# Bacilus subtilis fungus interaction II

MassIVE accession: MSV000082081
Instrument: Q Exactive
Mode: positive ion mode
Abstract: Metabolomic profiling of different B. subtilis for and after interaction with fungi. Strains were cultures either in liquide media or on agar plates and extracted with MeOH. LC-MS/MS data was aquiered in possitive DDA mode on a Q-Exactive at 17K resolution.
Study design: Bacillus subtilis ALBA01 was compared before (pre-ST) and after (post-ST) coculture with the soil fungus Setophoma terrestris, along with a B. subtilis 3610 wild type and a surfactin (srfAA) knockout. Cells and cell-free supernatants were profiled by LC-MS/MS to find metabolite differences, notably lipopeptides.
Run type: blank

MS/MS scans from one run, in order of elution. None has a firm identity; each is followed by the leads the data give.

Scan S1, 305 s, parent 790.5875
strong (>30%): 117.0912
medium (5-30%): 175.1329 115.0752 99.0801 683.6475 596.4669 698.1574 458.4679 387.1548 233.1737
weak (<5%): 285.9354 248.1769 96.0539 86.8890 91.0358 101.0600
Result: [M+NH4]+ of C39H80O14, probably CC(O)COC(C)COC(C)COC(C)COC(C)COC(C)COC(C)COC(C)COC(C)COC(C)COC(C)COC(C)COC(C)CO.
Structure candidates for C39H80O14 [M+NH4]+, most likely first: CC(O)COC(C)COC(C)COC(C)COC(C)COC(C)COC(C)COC(C)COC(C)COC(C)COC(C)COC(C)COC(C)CO (0.73); other (0.27)

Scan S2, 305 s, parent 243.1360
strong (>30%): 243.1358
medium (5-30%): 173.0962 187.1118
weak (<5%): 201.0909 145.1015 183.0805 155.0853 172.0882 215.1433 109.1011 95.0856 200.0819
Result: Small ions: 155.0853 C12H11+, 145.1015 C11H13+, 109.1011 C8H13+. Formula candidates: C14H20NaO2+ 0.10. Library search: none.

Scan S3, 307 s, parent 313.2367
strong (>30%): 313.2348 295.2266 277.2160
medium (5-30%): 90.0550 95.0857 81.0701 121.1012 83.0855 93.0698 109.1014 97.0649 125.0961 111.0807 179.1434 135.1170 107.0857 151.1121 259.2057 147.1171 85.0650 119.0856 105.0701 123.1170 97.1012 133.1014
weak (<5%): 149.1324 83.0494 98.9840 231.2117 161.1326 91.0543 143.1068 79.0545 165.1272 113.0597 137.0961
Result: Neutral losses: H2O to 295.2266, 2 H2O to 277.2160, 3 H2O to 259.2057. Small ions: 95.0857 C7H11+, 90.0550 C3H8NO2+, 81.0701 C6H9+. No confident formula. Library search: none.

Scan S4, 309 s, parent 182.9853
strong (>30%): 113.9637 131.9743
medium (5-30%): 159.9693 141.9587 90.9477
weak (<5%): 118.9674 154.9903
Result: Reads as inorganic or metal-containing ion.

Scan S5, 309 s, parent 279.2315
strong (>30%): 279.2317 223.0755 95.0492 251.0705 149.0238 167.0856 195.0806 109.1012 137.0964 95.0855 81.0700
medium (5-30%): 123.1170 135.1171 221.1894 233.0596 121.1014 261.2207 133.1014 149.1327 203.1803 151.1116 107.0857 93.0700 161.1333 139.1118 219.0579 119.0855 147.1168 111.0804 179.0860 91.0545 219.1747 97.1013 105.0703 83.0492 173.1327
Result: Neutral losses: H2O to 261.2207. Peaks explained: 109.1012 C8H13+, 95.0492 C6H7O+. Composition C18H31O2+; not identified further.

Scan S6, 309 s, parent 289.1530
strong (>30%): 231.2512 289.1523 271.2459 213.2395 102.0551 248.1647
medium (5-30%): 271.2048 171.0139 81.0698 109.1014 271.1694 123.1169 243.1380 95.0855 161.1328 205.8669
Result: Small ions: 109.1014 C8H13+, 102.0551 C4H8NO2+, 81.0698 C6H9+. No confident formula. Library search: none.

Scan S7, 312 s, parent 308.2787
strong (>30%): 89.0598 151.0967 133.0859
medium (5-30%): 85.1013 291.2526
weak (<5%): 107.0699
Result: Neutral losses: NH3 to 291.2526. Main product ions: 291.2526 C16H35O4+, 151.0967 C6H15O4+, 85.1013 C6H13+. Tentatively 2-[2-(2-decoxyethoxy)ethoxy]ethanol, CCCCCCCCCCOCCOCCOCCO or a related isomer (C16H34O4, [M+NH4]+). Class: Organooxygen compounds.
Structure candidates for C16H34O4 [M+NH4]+, most likely first: 2-[2-(2-decoxyethoxy)ethoxy]ethanol, CCCCCCCCCCOCCOCCOCCO (0.56); 2-[2-[2-(8-methylnonoxy)ethoxy]ethoxy]ethanol, CC(C)CCCCCCCOCCOCCOCCO (0.11); other (0.33)

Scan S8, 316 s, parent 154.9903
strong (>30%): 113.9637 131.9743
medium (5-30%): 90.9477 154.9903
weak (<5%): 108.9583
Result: Reads as inorganic or metal-containing ion.

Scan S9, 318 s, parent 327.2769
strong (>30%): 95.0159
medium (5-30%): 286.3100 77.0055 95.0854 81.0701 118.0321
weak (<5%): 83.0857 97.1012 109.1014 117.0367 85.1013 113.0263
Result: Small ions: 95.0854 C7H11+, 81.0701 C6H9+. No confident formula. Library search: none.

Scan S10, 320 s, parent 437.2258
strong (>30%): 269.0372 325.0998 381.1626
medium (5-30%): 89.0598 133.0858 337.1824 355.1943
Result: Neutral losses: C4H8 to 381.1626. Small ions: 89.0598 C4H9O2+. No confident formula. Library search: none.

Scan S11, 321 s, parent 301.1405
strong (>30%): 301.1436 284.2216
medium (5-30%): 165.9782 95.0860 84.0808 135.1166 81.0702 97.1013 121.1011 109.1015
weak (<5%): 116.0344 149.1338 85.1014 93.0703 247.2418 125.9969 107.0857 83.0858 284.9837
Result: Small ions: 135.1166 C10H15+, 95.0860 C7H11+, 84.0808 C5H10N+. No confident formula. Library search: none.

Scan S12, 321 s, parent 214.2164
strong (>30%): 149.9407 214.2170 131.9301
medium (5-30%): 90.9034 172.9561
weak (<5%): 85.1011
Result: Reads as inorganic or metal-containing ion.

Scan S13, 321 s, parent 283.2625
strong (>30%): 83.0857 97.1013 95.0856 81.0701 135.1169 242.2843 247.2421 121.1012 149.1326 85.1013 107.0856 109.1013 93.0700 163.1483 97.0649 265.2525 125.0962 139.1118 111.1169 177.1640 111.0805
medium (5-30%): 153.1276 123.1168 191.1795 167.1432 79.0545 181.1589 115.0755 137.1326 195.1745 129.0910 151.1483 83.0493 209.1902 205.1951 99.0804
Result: Neutral losses: H2O to 265.2525, 2 H2O to 247.2421. Likely formula C18H34O2 ([M+H]+, ion C18H35O2+).

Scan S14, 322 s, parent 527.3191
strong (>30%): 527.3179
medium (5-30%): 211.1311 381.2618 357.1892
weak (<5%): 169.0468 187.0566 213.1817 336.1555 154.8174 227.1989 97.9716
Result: Neutral losses: C6H10O4 to 381.2618. [M+Na]+ of C26H48O9; probably Rha-C10-C10, CCCCCCCC(CC(=O)O)OC(=O)CC(CCCCCCC)OC1OC(C)C(O)C(O)C1O or a near isomer. Class: Fatty Acyls.
Structure candidates for C26H48O9 [M+Na]+, most likely first: Rha-C10-C10, CCCCCCCC(CC(=O)O)OC(=O)CC(CCCCCCC)OC1OC(C)C(O)C(O)C1O (0.80); other (0.20)

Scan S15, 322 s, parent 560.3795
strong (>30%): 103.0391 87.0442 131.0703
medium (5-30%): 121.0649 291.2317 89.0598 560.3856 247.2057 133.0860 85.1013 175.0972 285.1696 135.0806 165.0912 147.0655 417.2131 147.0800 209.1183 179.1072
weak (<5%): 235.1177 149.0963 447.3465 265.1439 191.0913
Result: Main product ions: 131.0703 C6H11O3+, 103.0391 C4H7O3+, 87.0442 C4H7O2+. Tentatively CCCCCCCCCc1ccc(OCCOCCOCCOCCOCCOCCOCC(=O)O)cc1 or a related isomer (C29H50O9, [M+NH4]+).
Structure candidates for C29H50O9 [M+NH4]+, most likely first: CCCCCCCCCc1ccc(OCCOCCOCCOCCOCCOCCOCC(=O)O)cc1 (0.36); CCC(C)CCC(CC)c1ccc(OCCOCCOCCOCCOCCOCCOCC(=O)O)cc1 (0.08); other (0.56)

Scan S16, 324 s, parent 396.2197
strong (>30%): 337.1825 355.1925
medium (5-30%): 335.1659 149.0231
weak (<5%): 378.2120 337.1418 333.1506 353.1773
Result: Formula candidates: C21H34NO4S+ 0.84. If right, neutral C21H33NO4S, [M+H]+. If C21H34NO4S+: main product ions: 355.1925 C19H31O4S+, 337.1825 C19H29O3S+, 335.1659 C19H27O3S+, 149.0231 C8H5O3+. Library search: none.
